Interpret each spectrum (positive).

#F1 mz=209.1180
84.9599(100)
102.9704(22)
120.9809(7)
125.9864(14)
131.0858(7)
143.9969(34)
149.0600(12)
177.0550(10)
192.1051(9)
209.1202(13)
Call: Ion formula probably C12H17O3+. This scan alone may not settle the call. Some main peaks are unassigned, so the spectrum may be mixed. RT = 196 s

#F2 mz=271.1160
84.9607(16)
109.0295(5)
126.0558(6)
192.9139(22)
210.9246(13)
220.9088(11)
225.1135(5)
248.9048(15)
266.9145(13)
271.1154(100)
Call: Reads as inorganic or metal-containing ion. Estimated probability 0.80. RT = 197 s

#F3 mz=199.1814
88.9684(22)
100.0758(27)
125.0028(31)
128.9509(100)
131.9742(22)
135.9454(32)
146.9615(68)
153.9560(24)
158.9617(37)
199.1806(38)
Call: Ion formula probably C11H23N2O+. The call may need more than this one scan. Some main peaks are unassigned, so the spectrum may be mixed. RT = 198 s

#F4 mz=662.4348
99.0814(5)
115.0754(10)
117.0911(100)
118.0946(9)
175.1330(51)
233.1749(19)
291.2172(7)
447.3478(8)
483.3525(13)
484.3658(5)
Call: Fragments with one fitting formula: 117.0911 C6H13O2+, 99.0814 C6H11O+. RT = 199 s

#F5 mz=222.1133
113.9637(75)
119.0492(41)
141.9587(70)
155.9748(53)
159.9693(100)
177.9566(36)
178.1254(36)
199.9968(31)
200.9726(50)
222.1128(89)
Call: Ion formula probably C12H16NO3+. This scan alone may not settle the call. Some main peaks are unassigned, so the spectrum may be mixed. RT = 200 s

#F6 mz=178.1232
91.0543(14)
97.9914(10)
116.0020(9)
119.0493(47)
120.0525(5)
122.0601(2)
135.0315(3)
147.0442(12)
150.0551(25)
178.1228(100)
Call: Ion formula C11H16NO+; adduct and structure open. RT = 201 s

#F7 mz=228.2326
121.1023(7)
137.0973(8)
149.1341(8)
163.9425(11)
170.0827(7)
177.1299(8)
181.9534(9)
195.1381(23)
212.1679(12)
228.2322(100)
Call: Ion formula probably C14H30NO+. This scan alone may not settle the call. RT = 202 s

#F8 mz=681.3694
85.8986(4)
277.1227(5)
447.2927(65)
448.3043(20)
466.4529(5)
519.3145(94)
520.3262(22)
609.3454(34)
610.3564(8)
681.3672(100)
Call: Formula candidates: C32H57O15+ (90% of fragment height). Top candidate: [M+H]+ of C32H56O15. Assuming C32H57O15+: assigned ions: 609.3454 C29H53O13+, 519.3145 C26H47O10+, 447.2927 C23H43O8+, 277.1227 C19H17O2+. Losses from the precursor: C6H10O5 to 519.3145. RT = 202 s

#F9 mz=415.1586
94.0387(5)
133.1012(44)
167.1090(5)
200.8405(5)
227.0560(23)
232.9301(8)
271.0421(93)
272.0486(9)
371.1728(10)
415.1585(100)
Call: Likely formula C17H28O10 ([M+Na]+, ion C17H28NaO10+). This scan alone may not settle the call. Estimated probability 0.83. RT = 203 s.
Structure candidates for C17H28O10 [M+Na]+, most likely first: CCCCCCCC(=O)OC1OC(COC(=O)CC(=O)O)C(O)C(O)C1O (in silico): 0.15; none of these: 0.85
Annotated peaks: 133.1012: C10H13+; 227.0560: C10H11O6+; 271.0421: C9H12NaO8+; 415.1585: C17H28NaO10+ (precursor)

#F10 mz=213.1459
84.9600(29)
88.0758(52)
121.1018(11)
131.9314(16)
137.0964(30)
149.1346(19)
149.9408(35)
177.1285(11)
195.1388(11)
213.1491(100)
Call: Ion formula probably C12H21O3+. RT = 204 s

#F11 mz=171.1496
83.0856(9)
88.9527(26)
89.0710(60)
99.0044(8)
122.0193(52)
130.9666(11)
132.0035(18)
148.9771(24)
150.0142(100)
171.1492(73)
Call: Ion formula probably C9H19N2O+. The call may need more than this one scan. Some main peaks are unassigned, so the spectrum may be mixed. RT = 205 s

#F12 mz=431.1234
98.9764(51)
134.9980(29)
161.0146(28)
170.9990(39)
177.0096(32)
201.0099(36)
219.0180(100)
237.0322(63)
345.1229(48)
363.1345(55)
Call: Formula candidates: C16H23N4O8S+ (90% of fragment height). Losses from the precursor: C3H2O3 to 345.1229. RT = 205 s

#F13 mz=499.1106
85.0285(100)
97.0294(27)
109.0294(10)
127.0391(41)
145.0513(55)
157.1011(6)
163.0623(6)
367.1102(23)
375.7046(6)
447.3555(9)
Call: Fragments with one fitting formula: 157.1011 C12H13+, 109.0294 C6H5O2+, 85.0285 C4H5O2+. RT = 207 s

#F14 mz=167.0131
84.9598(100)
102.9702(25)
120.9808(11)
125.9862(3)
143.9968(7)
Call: Reads as inorganic or metal-containing ion. Estimated probability 0.80. RT = 207 s

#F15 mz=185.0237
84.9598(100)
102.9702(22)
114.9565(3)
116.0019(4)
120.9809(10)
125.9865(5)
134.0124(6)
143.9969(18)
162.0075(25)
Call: Probably not a sample metabolite as such: calcium adduct ion, CaC5H9N2O3+. Estimated probability 0.93. RT = 208 s

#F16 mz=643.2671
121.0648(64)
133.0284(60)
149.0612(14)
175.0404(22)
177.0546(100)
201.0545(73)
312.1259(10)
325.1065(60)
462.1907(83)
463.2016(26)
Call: Tentatively Cannabisin E, COc1cc(C(O)C(Oc2ccc(C=CC(=O)NCCc3ccc(O)cc3)cc2OC)C(=O)NCCc2ccc(O)cc2)ccc1O (C36H38N2O9, [M+H]+). Estimated probability 0.60. RT = 210 s.
Structure candidates for C36H38N2O9 [M+H]+, most likely first: Cannabisin E, COc1cc(C(O)C(Oc2ccc(C=CC(=O)NCCc3ccc(O)cc3)cc2OC)C(=O)NCCc2ccc(O)cc2)ccc1O: 0.60; COc1cc(C=CC(=O)NCCc2ccc(O)cc2)cc(OC(C(=O)NCCc2ccc(O)cc2)C(O)c2ccc(O)c(OC)c2)c1: 0.11; none of these: 0.29
Annotated peaks: 121.0648: C8H9O+; 133.0284: C8H5O2+; 177.0546: C10H9O3+; 201.0545: C12H9O3+; 312.1259: C21H16N2O+•; 325.1065: C19H17O5+; 462.1907: C27H28NO6+; 463.2016: C30H27N2O3+

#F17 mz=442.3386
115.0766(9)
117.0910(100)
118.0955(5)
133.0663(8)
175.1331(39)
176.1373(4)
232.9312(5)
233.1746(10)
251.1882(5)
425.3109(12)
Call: [M+NH4]+ of C21H44O8, probably PPG (7), CC(O)COC(C)COC(C)COC(C)COC(C)COC(C)COC(C)CO. Likely class: Organooxygen compounds. Estimated probability 0.75. RT = 210 s.
Structure candidates for C21H44O8 [M+NH4]+, most likely first: PPG (7), CC(O)COC(C)COC(C)COC(C)COC(C)COC(C)COC(C)CO: 0.75; CC(O)COCC(C)OCC(C)OCC(C)OCC(C)OCC(C)OCC(C)O: 0.04; none of these: 0.21
Annotated peaks: 117.0910: C6H13O2+; 175.1331: C9H19O3+; 233.1746: C12H25O4+; 425.3109: C21H45O8+

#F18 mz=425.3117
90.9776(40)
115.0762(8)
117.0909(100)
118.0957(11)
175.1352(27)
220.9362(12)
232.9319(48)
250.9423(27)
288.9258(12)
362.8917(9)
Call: [M+H]+ of C21H44O8, probably PPG (7), CC(O)COC(C)COC(C)COC(C)COC(C)COC(C)COC(C)CO. Some main peaks are unassigned, so the spectrum may be mixed. RT = 212 s

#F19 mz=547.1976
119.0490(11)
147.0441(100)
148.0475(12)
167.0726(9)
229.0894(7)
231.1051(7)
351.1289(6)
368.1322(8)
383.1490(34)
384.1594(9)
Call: Likely formula C31H30O9 ([M+H]+, ion C31H31O9+). Estimated probability 0.74. RT = 214 s.
Annotated peaks: 119.0490: C8H7O+; 147.0441: C9H7O2+; 383.1490: C22H23O6+

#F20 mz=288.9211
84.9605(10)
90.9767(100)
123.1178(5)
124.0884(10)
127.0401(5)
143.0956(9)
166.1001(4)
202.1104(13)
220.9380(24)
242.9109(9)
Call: Reads as inorganic or metal-containing ion. Estimated probability 0.80. RT = 216 s

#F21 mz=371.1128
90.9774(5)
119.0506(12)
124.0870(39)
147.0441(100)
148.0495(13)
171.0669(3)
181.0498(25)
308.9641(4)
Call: Unassigned. RT = 216 s

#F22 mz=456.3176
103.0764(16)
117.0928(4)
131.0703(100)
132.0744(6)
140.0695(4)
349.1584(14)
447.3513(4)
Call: Likely formula C21H42O9 ([M+NH4]+, ion C21H46NO9+). This scan alone may not settle the call. Estimated probability 0.90. RT = 216 s.
Structure candidates for C21H42O9 [M+NH4]+, most likely first: CC(O)COC(C)COC(C)COC(C)COC(C)COC(C)COC(C)C(=O)O (in silico): 0.17; CC(O)COC(C)COC(C)COC(C)COC(C)COC(C)COCCC(=O)O: 0.07; none of these: 0.76
Annotated peaks: 131.0703: C6H11O3+

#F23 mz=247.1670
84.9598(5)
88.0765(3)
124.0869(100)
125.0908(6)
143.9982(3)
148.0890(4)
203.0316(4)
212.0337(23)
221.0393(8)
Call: Ion formula probably C12H19N6+. This scan alone may not settle the call. Estimated probability 0.85. RT = 221 s.
Annotated peaks: 124.0869: C6H10N3+

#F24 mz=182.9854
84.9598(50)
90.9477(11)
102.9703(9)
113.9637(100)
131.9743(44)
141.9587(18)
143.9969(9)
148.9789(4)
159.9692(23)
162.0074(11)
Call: Reads as inorganic or metal-containing ion. Estimated probability 0.80. RT = 221 s

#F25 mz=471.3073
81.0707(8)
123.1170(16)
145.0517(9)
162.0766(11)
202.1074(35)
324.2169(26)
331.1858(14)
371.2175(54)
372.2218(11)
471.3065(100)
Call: Ion formula probably C24H43N2O7+. Estimated probability 0.78. RT = 222 s.
Annotated peaks: 81.0707: C6H9+; 123.1170: C9H15+; 145.0517: C9H7NO+•; 162.0766: C6H12NO4+; 202.1074: C9H16NO4+; 324.2169: C18H30NO4+; 331.1858: C15H27N2O6+; 371.2175: C18H31N2O6+; 471.3065: C24H43N2O7+ (precursor)

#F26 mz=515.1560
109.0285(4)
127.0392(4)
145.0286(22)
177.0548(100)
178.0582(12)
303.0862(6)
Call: Likely formula C26H26O11 ([M+H]+, ion C26H27O11+). Likely class: Cinnamic acids and derivatives. Estimated probability 0.71. RT = 223 s.
Structure candidates for C26H28O12 [M+H-H2O]+, most likely first: COc1cc(C=CC(=O)OC2C(O)C(O)C(O)C(OC(=O)C=Cc3ccc(O)c(OC)c3)C2O)ccc1O: 0.09; COc1cc(C=CC(=O)OC2C(O)C(O)C(OC(=O)C=Cc3ccc(O)c(OC)c3)C(O)C2O)ccc1O: 0.06; none of these: 0.85
Annotated peaks: 145.0286: C9H5O2+; 177.0548: C10H9O3+; 303.0862: C16H15O6+

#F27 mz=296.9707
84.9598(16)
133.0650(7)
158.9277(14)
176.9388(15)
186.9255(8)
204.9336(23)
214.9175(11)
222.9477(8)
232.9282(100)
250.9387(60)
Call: Reads as inorganic or metal-containing ion. Estimated probability 0.80. RT = 225 s

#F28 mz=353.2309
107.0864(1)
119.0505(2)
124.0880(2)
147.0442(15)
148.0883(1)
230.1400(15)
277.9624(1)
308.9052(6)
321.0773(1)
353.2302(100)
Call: Ion formula probably C20H33O5+. This scan alone may not settle the call. RT = 225 s

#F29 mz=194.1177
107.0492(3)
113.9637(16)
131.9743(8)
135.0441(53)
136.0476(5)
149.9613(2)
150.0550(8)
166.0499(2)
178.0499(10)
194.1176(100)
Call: Likely formula C11H15NO2 ([M+H]+, ion C11H16NO2+). Estimated probability 0.74. RT = 228 s.
Annotated peaks: 107.0492: C7H7O+; 135.0441: C8H7O2+; 150.0550: C8H8NO2+; 194.1176: C11H16NO2+ (precursor)

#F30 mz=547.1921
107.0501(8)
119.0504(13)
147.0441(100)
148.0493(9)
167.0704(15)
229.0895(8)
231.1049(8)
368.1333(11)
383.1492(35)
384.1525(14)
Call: Likely formula C31H30O9 ([M+H]+, ion C31H31O9+). Estimated probability 0.74. RT = 228 s.
Annotated peaks: 107.0501: C7H7O+; 147.0441: C9H7O2+; 167.0704: C9H11O3+; 383.1492: C22H23O6+

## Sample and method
Species: Zea mays
Acquired on: Q-Exactive
Preparation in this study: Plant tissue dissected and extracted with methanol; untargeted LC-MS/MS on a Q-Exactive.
Extract: methanol
Treatment: untreated control
Material: corn plant tissue
Data set: Corn-Bacillus Interaction V
Keywords: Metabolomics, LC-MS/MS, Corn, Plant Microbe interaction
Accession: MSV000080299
